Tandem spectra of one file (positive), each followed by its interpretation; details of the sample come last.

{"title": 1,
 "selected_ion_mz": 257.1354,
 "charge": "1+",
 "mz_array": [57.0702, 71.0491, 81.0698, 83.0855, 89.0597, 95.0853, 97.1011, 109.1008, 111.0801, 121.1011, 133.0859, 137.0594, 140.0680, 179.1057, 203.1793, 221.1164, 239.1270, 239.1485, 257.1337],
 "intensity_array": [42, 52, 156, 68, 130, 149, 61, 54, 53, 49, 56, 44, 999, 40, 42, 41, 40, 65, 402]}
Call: By mass alone: 133.0859 C6H13O3+, 97.1011 C7H13+, 95.0853 C7H11+, 89.0597 C4H9O2+, 83.0855 C6H11+, 81.0698 C6H9+, 71.0491 C4H7O+. tR 6.0 min.

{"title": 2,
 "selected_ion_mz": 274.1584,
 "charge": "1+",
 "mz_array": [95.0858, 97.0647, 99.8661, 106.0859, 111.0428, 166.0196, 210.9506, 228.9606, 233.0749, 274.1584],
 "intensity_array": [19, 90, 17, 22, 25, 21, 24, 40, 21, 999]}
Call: By mass alone: 106.0859 C4H12NO2+, 97.0647 C6H9O+, 95.0858 C7H11+. tR 6.0 min.

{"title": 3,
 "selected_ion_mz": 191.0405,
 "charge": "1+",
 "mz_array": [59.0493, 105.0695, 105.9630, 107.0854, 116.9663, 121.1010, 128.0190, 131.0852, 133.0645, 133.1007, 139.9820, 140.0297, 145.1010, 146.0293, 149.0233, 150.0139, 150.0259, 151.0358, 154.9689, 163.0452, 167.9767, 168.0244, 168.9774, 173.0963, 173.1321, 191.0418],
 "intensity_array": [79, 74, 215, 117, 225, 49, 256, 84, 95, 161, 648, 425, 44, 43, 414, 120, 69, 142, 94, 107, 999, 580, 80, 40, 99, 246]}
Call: Precursor loses CO to 163.0452. tR 6.1 min.

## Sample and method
Mass spectrometer: Q Exactive
Run type: standard
Method: C18 positive ESI Q Exactive Plus
Data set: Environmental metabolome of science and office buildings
